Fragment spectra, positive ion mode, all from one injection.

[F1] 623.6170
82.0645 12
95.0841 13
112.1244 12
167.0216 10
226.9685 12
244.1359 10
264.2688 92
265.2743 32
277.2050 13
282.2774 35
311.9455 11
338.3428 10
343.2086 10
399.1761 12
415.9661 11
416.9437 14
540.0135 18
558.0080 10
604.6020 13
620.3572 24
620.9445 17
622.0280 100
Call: Ion formula probably C40H80NO3+. What was isolated is the M+1 isotope of that ion. RT 11.3 min.

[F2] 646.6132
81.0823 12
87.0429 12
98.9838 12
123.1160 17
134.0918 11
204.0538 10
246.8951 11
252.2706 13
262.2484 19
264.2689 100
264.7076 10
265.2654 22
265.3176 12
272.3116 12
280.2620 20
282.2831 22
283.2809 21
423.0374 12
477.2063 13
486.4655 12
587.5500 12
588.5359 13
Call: Probably Cer 42:3;O2, C42H79NO3, as [M+H]+. RT 11.2 min.

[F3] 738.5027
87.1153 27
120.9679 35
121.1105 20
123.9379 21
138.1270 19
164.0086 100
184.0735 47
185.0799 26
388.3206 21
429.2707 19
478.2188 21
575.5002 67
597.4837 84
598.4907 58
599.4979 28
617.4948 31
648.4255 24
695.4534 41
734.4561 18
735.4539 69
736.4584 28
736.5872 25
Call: Ion formula probably C39H74NNaO8P+. This scan alone may not settle the call. RT 11.2 min.
Annotated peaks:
m/z 598.4907 C33H70NNaO4P+
m/z 597.4837 C37H66NaO4+
m/z 164.0086 C2H8NNaO4P+
m/z 138.1270 C9H16N+
m/z 120.9679 C2H2O4P+

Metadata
Source given for the study: Homo sapiens
Mass spectrometer: maXis
Preparation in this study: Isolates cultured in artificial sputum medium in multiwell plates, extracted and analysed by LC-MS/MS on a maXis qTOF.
Medium: artificial sputum medium
Material: culture
Title: CF Strains ASM Media
